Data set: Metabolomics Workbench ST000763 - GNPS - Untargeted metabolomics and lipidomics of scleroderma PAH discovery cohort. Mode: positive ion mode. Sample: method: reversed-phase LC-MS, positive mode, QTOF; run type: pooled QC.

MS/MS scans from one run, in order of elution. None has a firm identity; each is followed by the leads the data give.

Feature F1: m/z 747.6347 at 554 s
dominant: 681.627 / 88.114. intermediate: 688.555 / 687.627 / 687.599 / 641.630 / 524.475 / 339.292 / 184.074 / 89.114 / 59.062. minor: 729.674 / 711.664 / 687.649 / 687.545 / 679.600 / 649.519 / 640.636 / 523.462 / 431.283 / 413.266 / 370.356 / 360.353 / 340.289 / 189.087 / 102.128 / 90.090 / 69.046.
Tentative composition C42H88N2O6P+.

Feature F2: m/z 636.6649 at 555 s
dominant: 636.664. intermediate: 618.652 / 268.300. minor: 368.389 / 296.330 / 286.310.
Tentatively N-[(2S,3R)-3-hydroxyoctadecan-2-yl]tetracosanamide, CCCCCCCCCCCCCCCCCCCCCCCC(=O)NC(C)C(O)CCCCCCCCCCCCCCC or a related isomer (C42H85NO2, [M+H]+).
Structure candidates for C42H85NO2 [M+H]+, most likely first: N-[(2S,3R)-3-hydroxyoctadecan-2-yl]tetracosanamide, CCCCCCCCCCCCCCCCCCCCCCCC(=O)NC(C)C(O)CCCCCCCCCCCCCCC 0.53; N-(1-hydroxyoctadecan-2-yl)tetracosanamide, CCCCCCCCCCCCCCCCCCCCCCCC(=O)NC(CO)CCCCCCCCCCCCCCCC 0.05; something else 0.42
Assigned peaks: m/z 268.300 C18H38N+; m/z 286.310 C18H40NO+; m/z 296.330 C20H42N+; m/z 368.389 C24H50NO+; m/z 618.652 C42H84NO+; m/z 636.664 C42H86NO2+ precursor

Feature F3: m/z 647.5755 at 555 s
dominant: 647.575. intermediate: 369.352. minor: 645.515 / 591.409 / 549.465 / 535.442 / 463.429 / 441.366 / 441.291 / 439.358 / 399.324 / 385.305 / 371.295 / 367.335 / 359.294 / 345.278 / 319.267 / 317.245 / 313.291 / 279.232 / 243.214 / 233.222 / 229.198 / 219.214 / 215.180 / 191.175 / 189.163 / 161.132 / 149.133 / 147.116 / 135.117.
Tentatively the lipid CE 18:3 (C45H74O2, [M+H]+).
Assigned peaks: m/z 147.116 C11H15+; m/z 161.132 C12H17+; m/z 189.163 C14H21+; m/z 279.232 C18H31O2+; m/z 345.278 C23H37O2+; m/z 359.294 C24H39O2+; m/z 367.335 C27H43+; m/z 369.352 C27H45+; m/z 371.295 C25H39O2+; m/z 439.358 C30H47O2+; m/z 463.429 C34H55+; m/z 549.465 C38H61O2+; m/z 647.575 C45H75O2+ precursor

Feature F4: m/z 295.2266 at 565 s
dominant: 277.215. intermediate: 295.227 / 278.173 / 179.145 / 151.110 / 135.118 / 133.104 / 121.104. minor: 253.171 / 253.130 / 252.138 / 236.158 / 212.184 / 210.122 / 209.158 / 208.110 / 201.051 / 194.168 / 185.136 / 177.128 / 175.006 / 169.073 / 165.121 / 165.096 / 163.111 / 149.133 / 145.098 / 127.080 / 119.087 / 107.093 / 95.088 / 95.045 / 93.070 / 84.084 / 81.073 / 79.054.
C18H31O3+; most likely C18H30O3 as [M+H]+. No structure assigned.

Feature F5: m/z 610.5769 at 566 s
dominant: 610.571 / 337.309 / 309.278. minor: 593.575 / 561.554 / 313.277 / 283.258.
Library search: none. Tentative formulas, best first: C38H76NO4+ 0.79. Assuming C38H76NO4+: peaks explained: 337.309 C22H41O2+, 309.278 C20H37O2+.

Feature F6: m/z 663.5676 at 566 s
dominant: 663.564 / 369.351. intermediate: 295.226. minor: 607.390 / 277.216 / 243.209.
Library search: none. Tentative formulas, best first: C40H75N2O5+ 0.20.

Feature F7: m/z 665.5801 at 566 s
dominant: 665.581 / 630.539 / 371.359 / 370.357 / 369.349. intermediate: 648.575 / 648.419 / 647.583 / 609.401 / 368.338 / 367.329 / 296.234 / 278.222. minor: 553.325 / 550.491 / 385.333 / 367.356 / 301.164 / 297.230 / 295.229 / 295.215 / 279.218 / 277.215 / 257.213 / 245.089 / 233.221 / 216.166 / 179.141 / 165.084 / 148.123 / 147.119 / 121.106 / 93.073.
Tentative composition C40H77N2O5+. This spectrum alone may not be enough to confirm it.

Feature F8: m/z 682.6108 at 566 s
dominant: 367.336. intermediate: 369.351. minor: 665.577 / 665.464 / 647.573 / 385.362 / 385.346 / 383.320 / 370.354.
Probably CE 18:2;O, C45H76O3, as [M+NH4]+.
Assigned peaks: m/z 367.336 C27H43+; m/z 369.351 C27H45+; m/z 385.346 C27H45O+; m/z 647.573 C45H75O2+

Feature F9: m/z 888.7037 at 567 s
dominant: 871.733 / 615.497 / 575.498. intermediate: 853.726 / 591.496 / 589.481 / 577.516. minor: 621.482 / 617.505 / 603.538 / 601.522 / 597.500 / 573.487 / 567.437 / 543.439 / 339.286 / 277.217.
The ion is C57H94NO6+. Class: Glycerolipids.
Assigned peaks: m/z 277.217 C18H29O2+; m/z 543.439 C35H59O4+; m/z 573.487 C37H65O4+; m/z 577.516 C37H69O4+; m/z 589.481 C37H65O5+; m/z 591.496 C37H67O5+; m/z 597.500 C43H65O+; m/z 601.522 C39H69O4+; m/z 615.497 C39H67O5+

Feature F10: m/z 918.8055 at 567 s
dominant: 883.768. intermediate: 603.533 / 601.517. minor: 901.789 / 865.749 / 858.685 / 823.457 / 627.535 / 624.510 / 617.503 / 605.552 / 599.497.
The ion is C57H108NO7+.

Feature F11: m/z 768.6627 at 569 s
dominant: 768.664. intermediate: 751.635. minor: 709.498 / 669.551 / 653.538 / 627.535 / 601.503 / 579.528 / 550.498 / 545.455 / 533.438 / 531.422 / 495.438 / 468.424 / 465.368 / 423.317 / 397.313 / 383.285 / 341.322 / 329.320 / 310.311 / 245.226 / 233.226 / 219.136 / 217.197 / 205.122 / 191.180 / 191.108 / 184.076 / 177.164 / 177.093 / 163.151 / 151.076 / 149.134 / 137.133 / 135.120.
Tentative composition C53H86NO2+. Class: Prenol lipids.
Assigned peaks: m/z 137.133 C10H17+; m/z 151.076 C9H11O2+; m/z 177.164 C13H21+; m/z 184.076 C12H10NO+; m/z 191.180 C14H23+; m/z 205.122 C13H17O2+; m/z 233.226 C17H29+; m/z 245.226 C18H29+; m/z 310.311 C20H40NO+; m/z 329.320 C24H41+; m/z 341.322 C25H41+; m/z 531.422 C37H55O2+; m/z 533.438 C37H57O2+; m/z 550.498 C38H64NO+; m/z 627.535 C44H69NO+•; m/z 669.551 C46H71NO2+•; m/z 751.635 C53H83O2+; m/z 768.664 C53H86NO2+ precursor

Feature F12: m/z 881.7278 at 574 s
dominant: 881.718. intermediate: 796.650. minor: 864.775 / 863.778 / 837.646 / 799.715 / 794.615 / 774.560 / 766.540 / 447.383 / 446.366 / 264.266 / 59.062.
Tentative composition C55H97N2O6+. Another ion of the same compound would help confirm this.
Assigned peaks: m/z 447.383 C29H51O3+; m/z 796.650 C50H86NO6+

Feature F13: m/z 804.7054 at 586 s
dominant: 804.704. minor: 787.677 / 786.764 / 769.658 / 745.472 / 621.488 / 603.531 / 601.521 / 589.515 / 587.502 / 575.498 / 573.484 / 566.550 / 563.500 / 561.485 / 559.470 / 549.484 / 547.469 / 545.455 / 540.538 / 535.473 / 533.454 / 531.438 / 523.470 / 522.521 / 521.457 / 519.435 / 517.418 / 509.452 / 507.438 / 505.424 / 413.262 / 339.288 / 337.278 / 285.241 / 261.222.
The ion is C50H94NO6+. Class: Glycerolipids.
Assigned peaks: m/z 261.222 C18H29O+; m/z 285.241 C17H33O3+; m/z 339.288 C21H39O3+; m/z 505.424 C32H57O4+; m/z 507.438 C32H59O4+; m/z 521.457 C33H61O4+; m/z 522.521 C34H68NO2+; m/z 523.470 C33H63O4+; m/z 531.438 C34H59O4+; m/z 533.454 C34H61O4+; m/z 535.473 C34H63O4+; m/z 540.538 C34H70NO3+; m/z 545.455 C35H61O4+; m/z 559.470 C36H63O4+; m/z 561.485 C36H65O4+; m/z 563.500 C36H67O4+; m/z 566.550 C36H72NO3+; m/z 587.502 C38H67O4+; m/z 601.521 C39H69O4+; m/z 603.531 C39H71O4+; m/z 787.677 C50H91O6+; m/z 804.704 C50H94NO6+ precursor

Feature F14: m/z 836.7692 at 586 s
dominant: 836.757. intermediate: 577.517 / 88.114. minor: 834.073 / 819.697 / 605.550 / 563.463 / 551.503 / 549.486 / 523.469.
The ion is C52H102NO6+. Class: Glycerolipids.
Assigned peaks: m/z 523.469 C33H63O4+; m/z 549.486 C35H65O4+; m/z 551.503 C35H67O4+; m/z 577.517 C37H69O4+; m/z 605.550 C39H73O4+

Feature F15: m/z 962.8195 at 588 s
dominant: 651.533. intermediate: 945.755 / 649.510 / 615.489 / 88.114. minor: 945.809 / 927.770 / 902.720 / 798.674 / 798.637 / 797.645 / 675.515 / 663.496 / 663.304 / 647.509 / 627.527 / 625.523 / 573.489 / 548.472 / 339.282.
Tentative composition C62H108NO6+.
Assigned peaks: m/z 573.489 C37H65O4+; m/z 615.489 C38H65NO5+•; m/z 649.510 C42H67NO4+•; m/z 651.533 C43H71O4+; m/z 663.496 C43H67O5+

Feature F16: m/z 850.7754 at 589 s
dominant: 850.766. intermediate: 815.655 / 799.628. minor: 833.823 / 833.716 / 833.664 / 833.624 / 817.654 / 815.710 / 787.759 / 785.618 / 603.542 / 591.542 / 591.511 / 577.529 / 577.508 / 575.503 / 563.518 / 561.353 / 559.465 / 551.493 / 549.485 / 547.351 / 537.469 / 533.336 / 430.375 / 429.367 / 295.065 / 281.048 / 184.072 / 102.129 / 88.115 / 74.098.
Tentative composition C53H102NO6+. What was isolated is the M+2 isotope of that ion.
